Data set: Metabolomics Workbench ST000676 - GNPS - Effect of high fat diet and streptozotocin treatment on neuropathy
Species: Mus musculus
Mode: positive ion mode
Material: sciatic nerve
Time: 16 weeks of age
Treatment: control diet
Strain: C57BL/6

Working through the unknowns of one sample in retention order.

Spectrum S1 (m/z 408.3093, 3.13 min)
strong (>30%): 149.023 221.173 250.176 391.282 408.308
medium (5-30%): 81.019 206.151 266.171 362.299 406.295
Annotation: Ion formula C24H42NO4+; adduct and structure open. A better scan would help confirm this.

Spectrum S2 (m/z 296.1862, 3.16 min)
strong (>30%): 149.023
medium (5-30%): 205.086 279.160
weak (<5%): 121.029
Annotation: Tentatively Dibutyl phthalate, CCCCOC(=O)c1ccccc1C(=O)OCCCC or a related isomer (C16H22O4, [M+NH4]+). Likely class: Benzene and substituted derivatives.
Peaks: 149.023 C8H5O3+; 279.160 C16H23O4+ (loss of NH3)
Chance of each structure for C16H22O4 [M+NH4]+: Dibutyl phthalate, CCCCOC(=O)c1ccccc1C(=O)OCCCC (53%); Diisobutyl phthalate, CC(C)COC(=O)c1ccccc1C(=O)OCC(C)C (3%); something else (44%)

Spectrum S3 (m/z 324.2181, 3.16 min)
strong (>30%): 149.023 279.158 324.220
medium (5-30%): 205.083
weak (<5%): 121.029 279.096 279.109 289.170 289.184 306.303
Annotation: Formula candidates: C18H30NO4+ 0.65. If right, neutral C18H29NO4, [M+H]+. Under C18H30NO4+: fragment formulas: 279.158 C16H23O4+, 149.023 C8H5O3+.

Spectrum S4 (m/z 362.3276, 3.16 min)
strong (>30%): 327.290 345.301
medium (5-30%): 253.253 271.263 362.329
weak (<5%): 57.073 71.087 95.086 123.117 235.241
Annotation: Likely the lipid MG 17:0 (C20H40O4, [M+NH4]+).
Peaks: 253.253 C17H33O+; 271.263 C17H35O2+ (loss of C3H9NO2); 327.290 C20H39O3+ (loss of H2O + NH3); 345.301 C20H41O4+ (loss of NH3); 362.329 C20H44NO4+ precursor

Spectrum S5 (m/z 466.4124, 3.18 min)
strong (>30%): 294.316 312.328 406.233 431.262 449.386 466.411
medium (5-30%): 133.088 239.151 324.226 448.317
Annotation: Best ion formula, uncertain: C25H56NO6+. A better scan would help confirm this.

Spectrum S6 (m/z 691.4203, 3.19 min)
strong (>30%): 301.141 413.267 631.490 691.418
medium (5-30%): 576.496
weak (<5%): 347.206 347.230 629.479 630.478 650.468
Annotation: Best ion formula, uncertain: C40H60NaO8+. A better scan would help confirm this.
Peaks: 301.141 C16H22NaO4+; 691.418 C40H60NaO8+ precursor

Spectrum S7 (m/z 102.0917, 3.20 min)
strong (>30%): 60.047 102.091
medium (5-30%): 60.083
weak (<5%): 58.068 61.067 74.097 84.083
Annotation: Best ion formula, uncertain: C5H12NO+.

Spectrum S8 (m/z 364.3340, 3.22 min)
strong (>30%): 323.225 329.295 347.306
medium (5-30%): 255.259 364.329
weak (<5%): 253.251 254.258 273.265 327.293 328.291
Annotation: Neutral losses: NH3 to 347.306, H2O + NH3 to 329.295.

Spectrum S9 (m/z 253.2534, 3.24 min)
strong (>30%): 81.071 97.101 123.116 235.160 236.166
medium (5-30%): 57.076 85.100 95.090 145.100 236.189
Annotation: Fragments with one fitting formula: 123.116 C9H15+, 97.101 C7H13+.

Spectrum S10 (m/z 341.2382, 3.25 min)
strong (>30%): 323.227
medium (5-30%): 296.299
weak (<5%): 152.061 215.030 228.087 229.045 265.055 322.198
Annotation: Reads as calcium adduct ion (CaC18H37O3+).

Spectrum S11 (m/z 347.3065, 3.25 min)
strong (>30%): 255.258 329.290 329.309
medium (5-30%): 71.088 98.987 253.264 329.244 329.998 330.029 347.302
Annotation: Best ion formula, uncertain: C22H39N2O+. A better scan would help confirm this.

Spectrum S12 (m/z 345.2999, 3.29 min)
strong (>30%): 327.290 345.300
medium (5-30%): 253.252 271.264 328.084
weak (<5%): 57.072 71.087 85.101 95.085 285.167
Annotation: Tentatively the lipid MG 17:0 (C20H40O4, [M+H]+).
Peaks: 253.252 C17H33O+ (loss of C3H8O3); 271.264 C17H35O2+ (loss of C3H6O2); 327.290 C20H39O3+ (loss of H2O); 345.300 C20H41O4+ precursor

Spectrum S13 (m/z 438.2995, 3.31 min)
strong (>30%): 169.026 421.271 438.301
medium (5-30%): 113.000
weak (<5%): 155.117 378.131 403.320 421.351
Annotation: Neutral losses: NH3 to 421.271. Formula candidates: C21H45NO6P+ 0.49; C26H41NNaO3+ 0.10.

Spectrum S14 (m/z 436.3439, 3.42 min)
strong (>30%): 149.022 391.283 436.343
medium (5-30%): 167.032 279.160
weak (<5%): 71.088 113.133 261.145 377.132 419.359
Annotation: Best ion formula, uncertain: C26H46NO4+. A better scan would help confirm this.
Peaks: 149.022 C8H5O3+; 391.283 C24H39O4+ (loss of C2H7N); 436.343 C26H46NO4+ precursor
Chance of each structure for C26H42O4 [M+NH4]+: Diisononyl phthalate, CC(C)CCCCCCOC(=O)c1ccccc1C(=O)OCCCCCCC(C)C (28%); Dinonyl phthalate, CCCCCCCCCOC(=O)c1ccccc1C(=O)OCCCCCCCCC (7%); 2-octadecoxycarbonylbenzoic acid, CCCCCCCCCCCCCCCCCCOC(=O)c1ccccc1C(=O)O (7%); Octyl decyl phthalate, CCCCCCCCCCOC(=O)c1ccccc1C(=O)OCCCCCCCC (5%); something else (53%)

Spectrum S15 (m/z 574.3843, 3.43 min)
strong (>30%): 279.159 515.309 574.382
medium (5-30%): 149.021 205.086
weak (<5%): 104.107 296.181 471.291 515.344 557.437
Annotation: Likely formula C28H58NO7P ([M+Na]+, ion C28H58NNaO7P+).
Peaks: 104.107 C5H14NO+; 205.086 C12H13O3+; 279.159 C16H23O4+; 296.181 C14H27NNaO4+; 515.309 C25H49NaO7P+ (loss of C3H9N); 574.382 C28H58NNaO7P+ precursor

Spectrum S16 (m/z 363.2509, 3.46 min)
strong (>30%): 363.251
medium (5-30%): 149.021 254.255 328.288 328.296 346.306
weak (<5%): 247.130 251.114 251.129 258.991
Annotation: Best ion formula, uncertain: C22H35O4+. A better scan would help confirm this.

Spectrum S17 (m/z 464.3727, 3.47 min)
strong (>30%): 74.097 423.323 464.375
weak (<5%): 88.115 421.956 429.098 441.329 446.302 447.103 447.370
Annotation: Best ion formula, uncertain: C28H50NO4+. A better scan would help confirm this.

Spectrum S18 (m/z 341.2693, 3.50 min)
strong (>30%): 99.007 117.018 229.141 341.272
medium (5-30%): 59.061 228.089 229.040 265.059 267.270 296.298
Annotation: Ion formula C20H37O4+; adduct and structure open. A better scan would help confirm this.

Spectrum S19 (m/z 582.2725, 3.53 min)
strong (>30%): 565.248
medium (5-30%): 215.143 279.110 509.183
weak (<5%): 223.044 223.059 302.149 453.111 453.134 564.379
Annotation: Best ion formula, uncertain: C29H46NO7P2+.
Peaks: 215.143 C15H19O+; 509.183 C25H35O7P2+ (loss of C4H11N); 565.248 C29H43O7P2+ (loss of NH3)

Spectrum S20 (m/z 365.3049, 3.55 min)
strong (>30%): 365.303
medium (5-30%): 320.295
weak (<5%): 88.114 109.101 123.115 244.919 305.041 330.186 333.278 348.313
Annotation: Best ion formula, uncertain: C23H41O3+.

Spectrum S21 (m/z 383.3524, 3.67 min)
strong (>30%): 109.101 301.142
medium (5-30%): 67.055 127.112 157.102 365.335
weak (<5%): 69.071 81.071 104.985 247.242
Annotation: Best ion formula, uncertain: C24H47O3+.

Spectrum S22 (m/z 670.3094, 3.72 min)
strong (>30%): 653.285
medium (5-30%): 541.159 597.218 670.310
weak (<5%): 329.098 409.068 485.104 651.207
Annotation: Formula candidates: C36H45N3NaO8+ 0.26.

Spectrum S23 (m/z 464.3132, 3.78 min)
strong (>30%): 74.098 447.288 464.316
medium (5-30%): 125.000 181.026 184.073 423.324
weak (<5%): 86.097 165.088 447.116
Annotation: Best ion formula, uncertain: C23H47NO6P+. This spectrum alone may not be enough to confirm it.
Peaks: 125.000 C2H6O4P+; 181.026 C5H10O5P+; 184.073 C5H15NO4P+; 447.288 C23H44O6P+ (loss of NH3); 464.316 C23H47NO6P+ precursor

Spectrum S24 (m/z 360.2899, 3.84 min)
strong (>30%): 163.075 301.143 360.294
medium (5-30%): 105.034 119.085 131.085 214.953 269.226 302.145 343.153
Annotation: Neutral losses: C3H9NO2 to 269.226. Fragments with one fitting formula: 131.085 C10H11+, 119.085 C9H11+.

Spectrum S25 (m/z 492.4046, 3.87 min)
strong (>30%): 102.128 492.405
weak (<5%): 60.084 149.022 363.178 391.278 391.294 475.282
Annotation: Best ion formula, uncertain: C30H54NO4+.

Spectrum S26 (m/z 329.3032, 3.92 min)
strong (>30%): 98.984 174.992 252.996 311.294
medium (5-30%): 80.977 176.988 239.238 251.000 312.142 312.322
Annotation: Likely formula C20H40O3 ([M+H]+, ion C20H41O3+).

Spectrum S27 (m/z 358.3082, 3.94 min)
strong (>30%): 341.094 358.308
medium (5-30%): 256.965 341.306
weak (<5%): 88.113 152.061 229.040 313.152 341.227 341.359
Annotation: Best ion formula, uncertain: C22H41NNaO+. This ion alone may not settle the call.

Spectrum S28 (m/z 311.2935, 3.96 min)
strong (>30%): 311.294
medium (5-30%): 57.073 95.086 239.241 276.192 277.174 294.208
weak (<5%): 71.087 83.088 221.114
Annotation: Ion formula C20H39O2+; adduct and structure open. A better scan would help confirm this.

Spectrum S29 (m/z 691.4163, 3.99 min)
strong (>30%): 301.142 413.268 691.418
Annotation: Best ion formula, uncertain: C40H60NaO8+. A better scan would help confirm this.

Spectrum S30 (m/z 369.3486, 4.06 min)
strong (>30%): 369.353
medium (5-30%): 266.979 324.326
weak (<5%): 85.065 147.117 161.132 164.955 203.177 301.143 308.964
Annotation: Neutral losses: CH3NO to 324.326. Fragments with one fitting formula: 161.132 C12H17+, 147.117 C11H15+, 85.065 C5H9O+.

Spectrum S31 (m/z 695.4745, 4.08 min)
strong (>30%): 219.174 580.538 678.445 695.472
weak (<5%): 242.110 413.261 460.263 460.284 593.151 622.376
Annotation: Best ion formula, uncertain: C40H63N4O6+.

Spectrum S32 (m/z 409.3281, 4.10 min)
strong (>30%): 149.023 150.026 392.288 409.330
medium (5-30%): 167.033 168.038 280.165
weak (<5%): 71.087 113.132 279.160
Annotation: Best ion formula, uncertain: C23H46NaO4+. This ion alone may not settle the call.

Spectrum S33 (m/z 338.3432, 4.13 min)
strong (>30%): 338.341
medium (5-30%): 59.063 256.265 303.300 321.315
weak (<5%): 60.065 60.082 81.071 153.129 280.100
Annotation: Best ion formula, uncertain: C22H44NO+. A better scan would help confirm this.

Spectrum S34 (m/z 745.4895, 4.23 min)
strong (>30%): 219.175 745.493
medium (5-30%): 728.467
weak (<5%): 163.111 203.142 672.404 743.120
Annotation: Tentatively CC(C)(C)c1cc(Cn2c(=O)n(Cc3cc(C(C)(C)C)c(O)c(C(C)(C)C)c3)c(=O)n(Cc3cc(C(C)(C)C)c(O)c(C(C)(C)C)c3)c2=O)ccc1O (C44H61N3O6, [M+NH4]+). Likely class: Benzene and substituted derivatives.
Peaks: 163.111 C11H15O+; 219.175 C15H23O+; 745.493 C44H65N4O6+ precursor
Chance of each structure for C44H61N3O6 [M+NH4]+: CC(C)(C)c1cc(Cn2c(=O)n(Cc3cc(C(C)(C)C)c(O)c(C(C)(C)C)c3)c(=O)n(Cc3cc(C(C)(C)C)c(O)c(C(C)(C)C)c3)c2=O)ccc1O (67%); something else (33%)
